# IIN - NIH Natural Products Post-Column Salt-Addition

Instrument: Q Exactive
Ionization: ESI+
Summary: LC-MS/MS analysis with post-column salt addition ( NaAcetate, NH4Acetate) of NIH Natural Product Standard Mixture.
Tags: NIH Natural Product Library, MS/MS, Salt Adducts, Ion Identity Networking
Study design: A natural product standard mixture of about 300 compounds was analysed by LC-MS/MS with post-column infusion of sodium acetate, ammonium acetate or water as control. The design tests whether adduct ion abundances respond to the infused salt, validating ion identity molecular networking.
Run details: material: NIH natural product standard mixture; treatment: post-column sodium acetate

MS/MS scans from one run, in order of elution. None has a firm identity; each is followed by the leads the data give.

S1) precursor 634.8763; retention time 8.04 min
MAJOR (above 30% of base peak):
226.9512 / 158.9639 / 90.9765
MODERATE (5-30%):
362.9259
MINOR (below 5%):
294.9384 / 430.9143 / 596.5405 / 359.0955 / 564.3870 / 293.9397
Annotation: Likely inorganic or metal-containing ion. (p = 0.80)

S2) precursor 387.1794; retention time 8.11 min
MAJOR (above 30% of base peak):
387.1797 [C22H27O6+ precursor] / 227.0699 [C14H11O3+] / 325.1432 [C20H21O4+ loss of C2H6O2] / 287.0910 [C16H15O5+]
MODERATE (5-30%):
285.0754 [C16H13O5+] / 286.0832 [C16H14O5+•] / 317.1018 [C17H17O6+ loss of C5H10] / 255.0648 [C15H11O4+] / 357.1692 [C21H25O5+ loss of CH2O] / 257.0804 [C15H13O4+] / 199.0753 [C13H11O2+] / 259.0967 [C15H15O4+] / 372.1573 [C21H24O6+•] / 241.0859 [C15H13O3+]
Annotation: Tentatively (+)Gomisin-M2, COc1cc2c(c(OC)c1OC)-c1c(cc3c(c1O)OCO3)CC(C)C(C)C2 or a related isomer (C22H26O6, [M+H]+). (p = 0.52).
Ranked candidates for C22H26O6 [M+H]+: Gomisin L2, COc1c(O)cc2c(c1OC)-c1c(cc3c(c1OC)OCO3)CC(C)C(C)C2: 18% | (+)Gomisin-M2, COc1cc2c(c(OC)c1OC)-c1c(cc3c(c1O)OCO3)CC(C)C(C)C2: 10% | Schisanhenol B, COc1cc2c(c(O)c1OC)-c1c(cc3c(c1OC)OCO3)CC(C)C(C)C2: 8% | none of these: 64%

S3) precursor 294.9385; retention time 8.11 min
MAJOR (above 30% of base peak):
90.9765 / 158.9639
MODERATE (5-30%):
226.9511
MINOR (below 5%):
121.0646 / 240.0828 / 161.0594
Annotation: Likely inorganic or metal-containing ion. (p = 0.80)

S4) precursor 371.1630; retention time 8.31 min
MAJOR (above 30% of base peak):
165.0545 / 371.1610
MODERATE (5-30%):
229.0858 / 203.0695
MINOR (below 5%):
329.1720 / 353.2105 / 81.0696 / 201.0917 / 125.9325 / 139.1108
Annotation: Tentative formulas, best first: C17H27N2O5S+, score 0.39; C25H23O3+, score 0.21. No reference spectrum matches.

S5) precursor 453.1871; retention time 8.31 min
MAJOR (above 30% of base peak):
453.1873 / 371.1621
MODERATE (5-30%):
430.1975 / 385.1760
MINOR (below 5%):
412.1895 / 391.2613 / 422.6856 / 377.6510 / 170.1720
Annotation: Tentative formulas, best first: C24H30NaO7+, score 0.21. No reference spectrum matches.

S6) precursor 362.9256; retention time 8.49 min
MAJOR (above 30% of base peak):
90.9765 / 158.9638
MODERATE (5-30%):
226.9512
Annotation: Likely inorganic or metal-containing ion. (p = 0.80)

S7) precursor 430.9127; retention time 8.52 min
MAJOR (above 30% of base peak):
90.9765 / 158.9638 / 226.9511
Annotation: Probably not a sample metabolite as such: salt cluster ion, C6H6O12Na7+. (p = 0.84)

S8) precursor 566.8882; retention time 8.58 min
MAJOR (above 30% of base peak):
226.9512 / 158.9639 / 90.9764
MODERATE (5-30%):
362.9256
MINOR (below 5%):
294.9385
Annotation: Likely inorganic or metal-containing ion. (p = 0.80)

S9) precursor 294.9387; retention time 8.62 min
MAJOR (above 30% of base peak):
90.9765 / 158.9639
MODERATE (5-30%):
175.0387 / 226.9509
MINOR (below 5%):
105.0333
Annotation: Likely inorganic or metal-containing ion. (p = 0.80)

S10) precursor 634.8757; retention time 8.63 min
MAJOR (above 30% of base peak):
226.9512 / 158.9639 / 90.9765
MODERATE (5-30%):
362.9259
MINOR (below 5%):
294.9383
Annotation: Likely inorganic or metal-containing ion. (p = 0.80)

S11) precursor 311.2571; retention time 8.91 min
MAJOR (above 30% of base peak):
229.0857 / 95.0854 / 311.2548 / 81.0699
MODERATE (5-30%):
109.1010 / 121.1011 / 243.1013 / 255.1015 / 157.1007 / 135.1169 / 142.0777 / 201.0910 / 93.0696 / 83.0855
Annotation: No formula scored well. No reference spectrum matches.

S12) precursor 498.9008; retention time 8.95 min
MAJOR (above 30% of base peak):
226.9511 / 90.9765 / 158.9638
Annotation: Probably not a sample metabolite as such: salt cluster ion, C7H3O10F6Na6+. (p = 0.96)

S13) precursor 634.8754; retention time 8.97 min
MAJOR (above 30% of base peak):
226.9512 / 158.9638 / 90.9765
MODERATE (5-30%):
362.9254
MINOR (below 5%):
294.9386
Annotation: Likely inorganic or metal-containing ion. (p = 0.80)

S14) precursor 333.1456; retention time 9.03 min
MAJOR (above 30% of base peak):
333.1453 [C20H22NaO3+ precursor]
MODERATE (5-30%):
251.0673 [C14H12NaO3+ loss of C6H10] / 128.9529 / 265.0824 [C15H14NaO3+ loss of C5H8]
MINOR (below 5%):
284.2446 / 324.6856 / 183.9195 / 279.9957
Annotation: [M+Na]+ of C20H22O3; best candidate, uncertain: C=CC1(C)CC(C=C(C)C)Oc2c1c(=O)oc1cccc(C)c21. A better scan would help confirm this. (p = 0.67).
Ranked candidates for C20H22O3 [M+Na]+: C=CC1(C)CC(C=C(C)C)Oc2c1c(=O)oc1cccc(C)c21: 67% | C=CC1(CCC=C(C)C)COc2c1c(=O)oc1cccc(C)c21: 5% | none of these: 28%

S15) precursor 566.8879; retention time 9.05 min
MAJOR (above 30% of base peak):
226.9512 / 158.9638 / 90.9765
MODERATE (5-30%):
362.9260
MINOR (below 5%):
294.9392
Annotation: Likely inorganic or metal-containing ion. (p = 0.80)

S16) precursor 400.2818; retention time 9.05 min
MAJOR (above 30% of base peak):
326.2086 [C19H29NNaO2+ loss of C4H10O]
MODERATE (5-30%):
400.2806 [C23H39NNaO3+ precursor] / 201.1121 [C11H16NNaO+•] / 382.2712 [C23H37NNaO2+ loss of H2O] / 298.1776 [C17H25NNaO2+] / 214.1199 [C12H17NNaO+]
MINOR (below 5%):
314.2085 [C18H29NNaO2+ loss of C5H10O] / 285.2064 / 106.0626 / 228.1353 / 160.0730 / 231.1352 / 340.2246 / 274.1775
Annotation: A weak lead: FA 18:3;O2 amide of piperidine, C23H39NO3, [M+Na]+. This ion alone may not settle the call. (p = 0.54)

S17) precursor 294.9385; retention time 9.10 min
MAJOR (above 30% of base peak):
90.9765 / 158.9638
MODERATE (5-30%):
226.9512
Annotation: Likely inorganic or metal-containing ion. (p = 0.80)

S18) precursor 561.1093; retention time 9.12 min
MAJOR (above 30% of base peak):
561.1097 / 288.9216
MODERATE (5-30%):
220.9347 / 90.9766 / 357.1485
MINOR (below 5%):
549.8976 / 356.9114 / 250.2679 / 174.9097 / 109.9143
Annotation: Likely inorganic or metal-containing ion. (p = 0.80)

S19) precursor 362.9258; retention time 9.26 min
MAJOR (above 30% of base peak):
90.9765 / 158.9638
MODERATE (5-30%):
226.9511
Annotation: Likely inorganic or metal-containing ion. (p = 0.80)

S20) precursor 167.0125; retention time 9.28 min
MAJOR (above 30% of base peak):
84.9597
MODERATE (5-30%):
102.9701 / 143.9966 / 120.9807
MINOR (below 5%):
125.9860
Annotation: Likely inorganic or metal-containing ion. (p = 0.80)

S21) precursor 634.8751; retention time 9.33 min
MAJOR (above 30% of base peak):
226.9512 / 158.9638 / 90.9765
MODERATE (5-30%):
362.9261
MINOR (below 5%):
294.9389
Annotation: Likely inorganic or metal-containing ion. (p = 0.80)

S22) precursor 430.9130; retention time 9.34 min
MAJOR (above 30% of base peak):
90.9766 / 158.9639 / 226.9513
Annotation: Probably not a sample metabolite as such: salt cluster ion, C6H6O12Na7+. (p = 0.84)

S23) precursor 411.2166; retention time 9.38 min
MAJOR (above 30% of base peak):
309.1480 [C20H21O3+] / 203.0699 [C12H11O3+] / 229.0857 [C14H13O3+] / 175.1114 [C12H15O+] / 267.1011 [C17H15O3+] / 189.0542 [C11H9O3+]
MODERATE (5-30%):
281.1174 [C18H17O3+] / 241.0857 [C15H13O3+] / 135.0439 [C8H7O2+] / 121.1009 [C9H13+] / 253.0860 [C16H13O3+] / 147.1165 [C11H15+] / 107.0854 [C8H11+] / 217.0858 [C13H13O3+]
Annotation: Likely formula C25H30O5 ([M+H]+, ion C25H31O5+). (p = 0.76).
Ranked candidates for C25H30O5 [M+H]+: Cc1cccc2oc(=O)c3c(c12)OC1(C(=O)CC(C)C)OC3C2C(C)CCC2C1C: 13% | CC1=C(C(=O)CC(C)C)OC(c2c(O)c3c(C)cccc3oc2=O)C2C(C)CCC12: 4% | none of these: 83%

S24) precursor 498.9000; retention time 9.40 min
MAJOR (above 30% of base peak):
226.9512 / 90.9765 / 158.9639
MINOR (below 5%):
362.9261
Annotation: Probably not a sample metabolite as such: salt cluster ion, C7H3O10F6Na6+. (p = 0.96)

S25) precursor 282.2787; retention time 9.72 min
MAJOR (above 30% of base peak):
282.2787 [C18H36NO+ precursor] / 97.1011 [C7H13+] / 83.0855 [C6H11+] / 247.2417 [C18H31+ loss of H2O + NH3] / 265.2523 [C18H33O+ loss of NH3]
MODERATE (5-30%):
95.0854 [C7H11+] / 135.1166 [C10H15+] / 81.0699 [C6H9+] / 121.1010 [C9H13+] / 111.1167 [C8H15+] / 149.1323 [C11H17+] / 109.1010 [C8H13+] / 114.0912 [C6H12NO+] / 100.0755 [C5H10NO+]
Annotation: A weak lead: FA 18:1 amide, C18H35NO, [M+H]+. (p = 0.64)

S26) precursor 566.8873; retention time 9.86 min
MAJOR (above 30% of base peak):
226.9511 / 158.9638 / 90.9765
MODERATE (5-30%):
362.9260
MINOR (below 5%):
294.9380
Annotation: Likely inorganic or metal-containing ion. (p = 0.80)

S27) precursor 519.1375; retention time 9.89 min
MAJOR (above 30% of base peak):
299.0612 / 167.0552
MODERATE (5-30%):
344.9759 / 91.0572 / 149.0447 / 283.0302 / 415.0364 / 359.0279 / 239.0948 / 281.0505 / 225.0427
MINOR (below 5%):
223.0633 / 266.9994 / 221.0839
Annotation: Likely siloxane background ion. (p = 0.95)

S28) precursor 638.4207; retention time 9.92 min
MAJOR (above 30% of base peak):
638.4244 [C33H61NNaO9+ precursor]
MODERATE (5-30%):
381.2613 [C20H38NaO5+] / 450.2812 [C23H41NNaO6+] / 280.1510 [C13H23NNaO4+]
MINOR (below 5%):
284.0669
Annotation: Likely formula C33H61NO9 ([M+Na]+, ion C33H61NNaO9+). This ion alone may not settle the call. (p = 0.71)

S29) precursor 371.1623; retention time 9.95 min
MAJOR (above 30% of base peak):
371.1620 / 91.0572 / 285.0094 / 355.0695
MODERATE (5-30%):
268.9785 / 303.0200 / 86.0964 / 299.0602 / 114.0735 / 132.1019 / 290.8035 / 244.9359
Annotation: Likely siloxane background ion. (p = 0.95)
